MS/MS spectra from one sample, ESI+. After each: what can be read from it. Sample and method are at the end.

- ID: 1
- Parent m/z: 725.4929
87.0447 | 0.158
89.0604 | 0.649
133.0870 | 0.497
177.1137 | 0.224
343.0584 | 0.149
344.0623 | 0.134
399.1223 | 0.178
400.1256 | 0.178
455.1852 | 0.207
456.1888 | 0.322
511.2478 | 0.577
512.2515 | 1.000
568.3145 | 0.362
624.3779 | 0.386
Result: Low-mass fragments fit 89.0604 C4H9O2+, 87.0447 C4H7O2+. Commonly read as 89.0604 (polyethylene glycol unit), though other structures fit. The spectrum may be mixed. Eluted at 8.9 min. Energy setting: 35.

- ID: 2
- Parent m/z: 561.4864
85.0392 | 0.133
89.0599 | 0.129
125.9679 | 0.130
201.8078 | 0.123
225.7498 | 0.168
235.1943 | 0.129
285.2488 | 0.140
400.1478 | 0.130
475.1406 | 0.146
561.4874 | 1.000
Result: Ion formula C34H66NaO4+; adduct and structure open. Another ion of the same compound would help confirm this. Eluted at 9.0 min. Energy setting: 35.

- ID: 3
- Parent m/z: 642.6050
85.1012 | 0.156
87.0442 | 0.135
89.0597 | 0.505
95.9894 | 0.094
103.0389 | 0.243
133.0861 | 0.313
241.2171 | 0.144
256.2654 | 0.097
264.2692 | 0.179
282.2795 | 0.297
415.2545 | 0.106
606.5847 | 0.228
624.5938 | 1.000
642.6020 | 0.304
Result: Likely the lipid Cer 39:0;O4 (C39H79NO5, [M+H]+). The spectrum may be mixed. Eluted at 9.0 min. Energy setting: 35.
Peak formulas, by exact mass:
  85.1012 = C6H13+
  87.0442 = C4H7O2+
  103.0389 = C4H7O3+
  241.2171 = C15H29O2+
  264.2692 = C18H34N+
  282.2795 = C18H36NO+
  606.5847 = C39H76NO3+ loss of 2 H2O
  624.5938 = C39H78NO4+ loss of H2O
  642.6020 = C39H80NO5+ precursor

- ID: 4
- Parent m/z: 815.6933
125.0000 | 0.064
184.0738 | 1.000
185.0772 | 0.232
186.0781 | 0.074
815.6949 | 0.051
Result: Likely the lipid SM 42:2;O2 (C47H93N2O6P, [M+H]+). What was isolated is the M+2 isotope of that ion. Eluted at 9.0 min. Energy setting: 35.

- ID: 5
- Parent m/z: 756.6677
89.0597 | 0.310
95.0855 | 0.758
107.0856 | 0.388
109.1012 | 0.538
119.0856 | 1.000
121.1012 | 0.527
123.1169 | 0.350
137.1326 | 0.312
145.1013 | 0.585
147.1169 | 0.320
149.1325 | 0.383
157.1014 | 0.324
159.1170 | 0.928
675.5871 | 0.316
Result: Ion formula probably C52H86NO2+. Eluted at 8.7 min. Energy setting: 35.
Peak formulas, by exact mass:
  95.0855 = C7H11+
  107.0856 = C8H11+
  109.1012 = C8H13+
  119.0856 = C9H11+
  121.1012 = C9H13+
  123.1169 = C9H15+
  137.1326 = C10H17+
  145.1013 = C11H13+
  147.1169 = C11H15+
  149.1325 = C11H17+
  157.1014 = C12H13+
  159.1170 = C12H15+
  675.5871 = C50H75+ loss of C2H11NO2

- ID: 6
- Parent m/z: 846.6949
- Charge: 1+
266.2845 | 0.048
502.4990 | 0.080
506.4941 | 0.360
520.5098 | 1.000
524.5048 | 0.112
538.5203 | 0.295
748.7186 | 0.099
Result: Ion formula probably C48H97NO8P+. Eluted at 8.8 min. Energy setting: 35.
Peak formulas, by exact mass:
  266.2845 = C18H36N+
  502.4990 = C34H64NO+
  506.4941 = C33H64NO2+
  520.5098 = C34H66NO2+
  524.5048 = C33H66NO3+
  538.5203 = C34H68NO3+
  748.7186 = C48H94NO4+ loss of H3PO4

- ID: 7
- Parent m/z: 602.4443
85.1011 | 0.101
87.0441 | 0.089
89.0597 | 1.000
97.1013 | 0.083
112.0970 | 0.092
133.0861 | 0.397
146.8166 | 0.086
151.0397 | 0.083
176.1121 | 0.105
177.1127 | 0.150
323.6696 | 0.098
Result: Low-mass fragments fit 97.1013 C7H13+, 89.0597 C4H9O2+, 87.0441 C4H7O2+, 85.1011 C6H13+. Commonly read as 89.0597 (polyethylene glycol unit), though other structures fit. The spectrum may be mixed. Eluted at 8.8 min. Energy setting: 35.

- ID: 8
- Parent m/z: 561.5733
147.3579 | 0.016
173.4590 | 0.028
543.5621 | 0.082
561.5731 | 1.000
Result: Ion formula probably C37H73N2O+. A better scan would help confirm this. Eluted at 9.1 min. Energy setting: 35.
Structure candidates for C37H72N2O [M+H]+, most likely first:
  15% 1,3-bis(octadec-1-enyl)urea, CCCCCCCCCCCCCCCCC=CNC(=O)NC=CCCCCCCCCCCCCCCCC
  85% something else
Peak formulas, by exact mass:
  543.5621 = C37H71N2+ loss of H2O
  561.5731 = C37H73N2O+ precursor

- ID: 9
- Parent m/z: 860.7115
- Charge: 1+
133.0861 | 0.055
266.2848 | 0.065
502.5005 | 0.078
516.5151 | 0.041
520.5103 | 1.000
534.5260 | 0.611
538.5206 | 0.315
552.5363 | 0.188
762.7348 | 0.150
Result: Ion formula probably C49H99NO8P+. Eluted at 9.1 min. Energy setting: 35.
Peak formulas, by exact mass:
  266.2848 = C18H36N+
  502.5005 = C34H64NO+
  516.5151 = C35H66NO+
  520.5103 = C34H66NO2+
  534.5260 = C35H68NO2+
  538.5206 = C34H68NO3+
  552.5363 = C35H70NO3+
  762.7348 = C49H96NO4+ loss of H3PO4

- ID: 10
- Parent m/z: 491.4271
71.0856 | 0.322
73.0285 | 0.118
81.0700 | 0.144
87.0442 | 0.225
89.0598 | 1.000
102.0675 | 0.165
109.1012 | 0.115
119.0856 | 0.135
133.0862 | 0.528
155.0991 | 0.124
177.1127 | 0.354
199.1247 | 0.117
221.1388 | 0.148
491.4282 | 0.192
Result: Low-mass fragments fit 119.0856 C9H11+, 109.1012 C8H13+, 89.0598 C4H9O2+, 87.0442 C4H7O2+, 81.0700 C6H9+, 73.0285 C3H5O2+, 71.0856 C5H11+. Commonly read as 89.0598 (polyethylene glycol unit), though other structures fit. The spectrum may be mixed. Eluted at 8.8 min. Energy setting: 35.

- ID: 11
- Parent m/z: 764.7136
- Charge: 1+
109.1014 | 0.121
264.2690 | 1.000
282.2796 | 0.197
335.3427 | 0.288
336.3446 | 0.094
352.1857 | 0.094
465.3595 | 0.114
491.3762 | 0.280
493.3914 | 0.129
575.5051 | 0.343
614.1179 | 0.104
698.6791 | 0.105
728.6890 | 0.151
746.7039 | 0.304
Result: Tentatively CCCCCCCCCCCCCC=CC(O)C(CO)NC(=O)CCCCCCCCCCCCCCCOC(=O)CCCCCCCCCCCCC or a related isomer (C48H93NO5, [M+H]+). Eluted at 9.1 min. Energy setting: 35.
Structure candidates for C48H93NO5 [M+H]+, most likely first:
  21% CCCCCCCCCCCCCC=CC(O)C(CO)NC(=O)CCCCCCCCCCCCCCCOC(=O)CCCCCCCCCCCCC
  21% CCCCCCCCCCCCCC=CC(O)C(CO)NC(=O)CCCCCCCCCCCCCCOC(=O)CCCCCCCCCCCCCC
  11% CCCCCCCCCCCCCC=CC(O)C(CO)NC(=O)CCCCCCCCCCCCCOC(=O)CCCCCCCCCCCCCCC
  9% CCCCCCCCCCCCCC=CC(O)C(CO)NC(=O)CCCCCCCCCCCCOC(=O)CCCCCCCCCCCCCCCC
  8% CCCCCCCCCCCCCC=CC(O)C(CO)NC(=O)CCCCCCCCCCCOC(=O)CCCCCCCCCCCCCCCCC
  30% something else
Peak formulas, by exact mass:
  109.1014 = C8H13+
  264.2690 = C18H34N+
  282.2796 = C18H36NO+
  746.7039 = C48H92NO4+ loss of H2O

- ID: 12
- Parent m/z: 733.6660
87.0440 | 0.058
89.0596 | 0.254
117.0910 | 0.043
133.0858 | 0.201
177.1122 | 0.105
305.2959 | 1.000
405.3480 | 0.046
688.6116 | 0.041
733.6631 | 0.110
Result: Low-mass fragments fit 89.0596 C4H9O2+, 87.0440 C4H7O2+. Commonly read as 89.0596 (polyethylene glycol unit), though other structures fit. The spectrum may be mixed. Eluted at 8.7 min. Energy setting: 35.

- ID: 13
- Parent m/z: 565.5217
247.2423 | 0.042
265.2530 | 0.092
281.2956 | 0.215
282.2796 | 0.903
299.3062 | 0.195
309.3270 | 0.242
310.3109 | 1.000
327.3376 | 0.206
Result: Ion formula C36H69O4+; adduct and structure open. A better scan would help confirm this. Some main peaks are unassigned, so the spectrum may be mixed. The spectrum may be mixed. Eluted at 8.9 min. Energy setting: 35.

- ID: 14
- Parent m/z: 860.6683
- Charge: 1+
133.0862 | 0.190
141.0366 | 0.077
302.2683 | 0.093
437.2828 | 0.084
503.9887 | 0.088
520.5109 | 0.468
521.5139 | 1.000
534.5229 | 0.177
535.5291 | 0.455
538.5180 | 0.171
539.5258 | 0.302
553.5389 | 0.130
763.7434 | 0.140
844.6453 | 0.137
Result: No confident match or formula. Eluted at 9.1 min. Energy setting: 35.

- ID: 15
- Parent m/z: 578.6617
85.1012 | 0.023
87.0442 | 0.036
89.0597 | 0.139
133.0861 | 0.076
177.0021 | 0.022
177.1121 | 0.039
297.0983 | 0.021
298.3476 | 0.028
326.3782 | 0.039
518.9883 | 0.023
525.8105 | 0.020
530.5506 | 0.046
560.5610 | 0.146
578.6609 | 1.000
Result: Low-mass fragments fit 89.0597 C4H9O2+, 87.0442 C4H7O2+, 85.1012 C6H13+. Commonly read as 89.0597 (polyethylene glycol unit), though other structures fit. The spectrum may be mixed. Eluted at 9.0 min. Energy setting: 35.

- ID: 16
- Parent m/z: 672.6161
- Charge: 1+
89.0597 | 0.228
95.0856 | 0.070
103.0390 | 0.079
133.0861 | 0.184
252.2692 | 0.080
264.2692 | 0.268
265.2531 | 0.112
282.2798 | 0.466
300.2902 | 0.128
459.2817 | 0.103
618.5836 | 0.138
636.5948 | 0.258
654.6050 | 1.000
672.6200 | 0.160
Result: A weak lead: Cer 40:0;O5, C40H81NO6, [M+H]+. Eluted at 8.8 min. Energy setting: 35.
Peak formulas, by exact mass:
  95.0856 = C7H11+
  103.0390 = C4H7O3+
  252.2692 = C17H34N+
  264.2692 = C18H34N+
  265.2531 = C18H33O+
  282.2798 = C18H36NO+
  300.2902 = C18H38NO2+
  618.5836 = C40H76NO3+ loss of 3 H2O
  636.5948 = C40H78NO4+ loss of 2 H2O
  654.6050 = C40H80NO5+ loss of H2O
  672.6200 = C40H82NO6+ precursor

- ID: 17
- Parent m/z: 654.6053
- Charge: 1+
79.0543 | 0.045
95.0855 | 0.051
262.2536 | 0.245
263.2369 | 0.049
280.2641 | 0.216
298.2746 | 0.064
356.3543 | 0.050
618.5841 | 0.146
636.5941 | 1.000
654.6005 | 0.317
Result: A weak lead: Cer 40:1;O4, C40H79NO5, [M+H]+. Eluted at 9.0 min. Energy setting: 35.
Peak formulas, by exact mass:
  79.0543 = C6H7+
  95.0855 = C7H11+
  262.2536 = C18H32N+
  263.2369 = C18H31O+
  280.2641 = C18H34NO+
  298.2746 = C18H36NO2+
  618.5841 = C40H76NO3+ loss of 2 H2O
  636.5941 = C40H78NO4+ loss of H2O
  654.6005 = C40H80NO5+ precursor

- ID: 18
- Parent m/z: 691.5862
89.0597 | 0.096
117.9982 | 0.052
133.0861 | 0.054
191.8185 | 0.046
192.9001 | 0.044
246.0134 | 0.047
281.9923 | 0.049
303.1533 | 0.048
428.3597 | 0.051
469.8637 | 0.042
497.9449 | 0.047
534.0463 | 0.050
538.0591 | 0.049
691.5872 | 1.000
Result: Ion formula probably C41H80NaO6+. Another ion of the same compound would help confirm this. The spectrum may be mixed. Eluted at 8.8 min. Energy setting: 35.

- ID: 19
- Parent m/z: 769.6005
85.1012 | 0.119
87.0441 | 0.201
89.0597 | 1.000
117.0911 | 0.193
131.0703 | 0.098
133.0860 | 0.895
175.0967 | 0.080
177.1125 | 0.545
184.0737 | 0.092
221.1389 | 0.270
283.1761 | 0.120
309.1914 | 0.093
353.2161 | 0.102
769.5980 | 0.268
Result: Ion formula probably C46H82NaO7+. Eluted at 9.0 min. Energy setting: 35.
Peak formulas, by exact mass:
  85.1012 = C6H13+
  87.0441 = C4H7O2+
  117.0911 = C6H13O2+
  131.0703 = C6H11O3+
  175.0967 = C8H15O4+
  283.1761 = C12H27O7+
  309.1914 = C14H29O7+
  769.5980 = C46H82NaO7+ precursor

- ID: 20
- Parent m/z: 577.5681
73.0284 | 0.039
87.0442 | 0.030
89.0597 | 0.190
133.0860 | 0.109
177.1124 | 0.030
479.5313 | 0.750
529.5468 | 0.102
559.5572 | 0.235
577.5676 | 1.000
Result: Precursor loses H2O to 559.5572. Low-mass fragments fit 89.0597 C4H9O2+, 73.0284 C3H5O2+. Commonly read as 89.0597 (polyethylene glycol unit), though other structures fit. The spectrum may be mixed. Eluted at 9.0 min. Energy setting: 35.

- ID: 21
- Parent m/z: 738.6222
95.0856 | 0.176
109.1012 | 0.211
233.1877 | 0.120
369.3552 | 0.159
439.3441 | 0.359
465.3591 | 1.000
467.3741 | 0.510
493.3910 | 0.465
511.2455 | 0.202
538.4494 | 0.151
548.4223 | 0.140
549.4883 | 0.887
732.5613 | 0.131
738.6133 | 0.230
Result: Tentatively CCCCCC=CCC=CCCCCCCCC(=O)OCC(CO)COC(=O)CCCC(=O)OC(CCCCCCCC)CCCCCCCC or a related isomer (C44H80O7, [M+NH4]+). Eluted at 8.9 min. Energy setting: 35.
Peak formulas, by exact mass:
  95.0856 = C7H11+
  109.1012 = C8H13+
  465.3591 = C28H49O5+
  467.3741 = C28H51O5+
  493.3910 = C30H53O5+
  549.4883 = C35H65O4+

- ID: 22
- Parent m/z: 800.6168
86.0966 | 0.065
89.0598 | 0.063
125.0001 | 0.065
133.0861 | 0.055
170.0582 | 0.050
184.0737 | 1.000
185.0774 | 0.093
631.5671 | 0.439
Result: Tentatively CCCCCC=CCC=CCCCCCCCC(=O)OC(COC(=O)CCCCCCCCCCCCCCCCCCC)COP(=O)(O)OCCN(C)C or a related isomer (C45H86NO8P, [M+H]+). The spectrum may be mixed. Eluted at 8.7 min. Energy setting: 35.
Peak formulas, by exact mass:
  86.0966 = C5H12N+
  125.0001 = C2H6O4P+
  170.0582 = C4H13NO4P+
  184.0737 = C5H15NO4P+
  631.5671 = C41H75O4+

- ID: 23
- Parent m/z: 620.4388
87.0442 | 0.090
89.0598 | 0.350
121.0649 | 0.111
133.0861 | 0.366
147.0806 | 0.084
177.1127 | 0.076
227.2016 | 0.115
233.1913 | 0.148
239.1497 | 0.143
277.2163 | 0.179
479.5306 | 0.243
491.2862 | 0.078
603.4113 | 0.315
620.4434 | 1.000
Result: Precursor loses NH3 to 603.4113. Low-mass fragments fit 121.0649 C8H9O+, 89.0598 C4H9O2+, 87.0442 C4H7O2+. Commonly read as 89.0598 (polyethylene glycol unit), though other structures fit. Eluted at 8.8 min. Energy setting: 35.

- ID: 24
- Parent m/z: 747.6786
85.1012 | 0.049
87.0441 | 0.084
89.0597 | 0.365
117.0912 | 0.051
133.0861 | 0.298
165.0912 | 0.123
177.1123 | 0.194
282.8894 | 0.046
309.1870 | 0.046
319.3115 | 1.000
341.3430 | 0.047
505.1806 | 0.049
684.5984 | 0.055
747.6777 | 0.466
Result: Low-mass fragments fit 117.0912 C6H13O2+, 89.0597 C4H9O2+, 87.0441 C4H7O2+. Commonly read as 89.0597 (polyethylene glycol unit), though other structures fit. The spectrum may be mixed. Eluted at 9.1 min. Energy setting: 35.

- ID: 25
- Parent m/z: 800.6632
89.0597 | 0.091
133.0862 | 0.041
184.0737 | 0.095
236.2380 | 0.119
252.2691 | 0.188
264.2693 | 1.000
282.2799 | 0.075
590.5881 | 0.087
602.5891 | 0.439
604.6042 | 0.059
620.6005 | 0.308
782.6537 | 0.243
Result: Ion formula probably C46H90NO9+. The call may need more than this one scan. The spectrum may be mixed. Eluted at 9.1 min. Energy setting: 35.
Peak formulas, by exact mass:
  236.2380 = C16H30N+
  252.2691 = C17H34N+
  264.2693 = C18H34N+
  282.2799 = C18H36NO+
  590.5881 = C39H76NO2+
  602.5891 = C40H76NO2+
  604.6042 = C40H78NO2+
  782.6537 = C46H88NO8+ loss of H2O

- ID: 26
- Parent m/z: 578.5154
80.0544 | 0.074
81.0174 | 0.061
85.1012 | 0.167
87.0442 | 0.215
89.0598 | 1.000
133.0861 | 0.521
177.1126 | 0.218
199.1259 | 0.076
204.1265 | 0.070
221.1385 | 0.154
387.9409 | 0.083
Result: Ion formula probably C34H69NNaO4+. Another ion of the same compound would help confirm this. The spectrum may be mixed. Eluted at 8.8 min. Energy setting: 35.
Peak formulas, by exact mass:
  81.0174 = CH5O4+
  85.1012 = C6H13+
  87.0442 = C4H7O2+

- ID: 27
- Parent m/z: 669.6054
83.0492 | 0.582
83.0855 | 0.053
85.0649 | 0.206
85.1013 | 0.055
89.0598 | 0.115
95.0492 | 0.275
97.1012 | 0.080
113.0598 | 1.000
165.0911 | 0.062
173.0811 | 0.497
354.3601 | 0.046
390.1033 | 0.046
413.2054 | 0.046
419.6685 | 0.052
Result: Ion C41H81O6+, likely [M+H]+ of C41H80O6; structure open. Eluted at 8.8 min. Energy setting: 35.
Peak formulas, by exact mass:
  83.0492 = C5H7O+
  83.0855 = C6H11+
  85.0649 = C5H9O+
  85.1013 = C6H13+
  95.0492 = C6H7O+
  97.1012 = C7H13+
  113.0598 = C6H9O2+
  165.0911 = C10H13O2+
  173.0811 = C8H13O4+

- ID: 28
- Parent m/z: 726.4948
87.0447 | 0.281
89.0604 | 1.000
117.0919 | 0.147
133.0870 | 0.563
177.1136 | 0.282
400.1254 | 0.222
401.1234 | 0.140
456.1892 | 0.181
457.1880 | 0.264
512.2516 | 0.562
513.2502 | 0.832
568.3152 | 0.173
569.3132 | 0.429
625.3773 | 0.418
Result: Low-mass fragments fit 89.0604 C4H9O2+, 87.0447 C4H7O2+. Commonly read as 89.0604 (polyethylene glycol unit), though other structures fit. The spectrum may be mixed. Eluted at 8.9 min. Energy setting: 35.

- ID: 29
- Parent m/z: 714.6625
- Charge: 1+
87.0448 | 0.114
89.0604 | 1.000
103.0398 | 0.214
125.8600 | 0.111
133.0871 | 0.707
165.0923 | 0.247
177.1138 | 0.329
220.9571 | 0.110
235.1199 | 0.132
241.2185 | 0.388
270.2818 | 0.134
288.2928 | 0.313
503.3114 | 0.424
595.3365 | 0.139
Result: Low-mass fragments fit 89.0604 C4H9O2+. Commonly read as 89.0604 (polyethylene glycol unit), though other structures fit. Eluted at 8.8 min. Energy setting: 35.

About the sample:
Species: Homo sapiens
Instrument: Obitrap ID-X Tribrid
Material: tibial bone
Decomposition stage: Skeletonised
Clinical group: deceased body donor
Method: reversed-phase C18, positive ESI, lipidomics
Time: 219 days post-mortem
Study: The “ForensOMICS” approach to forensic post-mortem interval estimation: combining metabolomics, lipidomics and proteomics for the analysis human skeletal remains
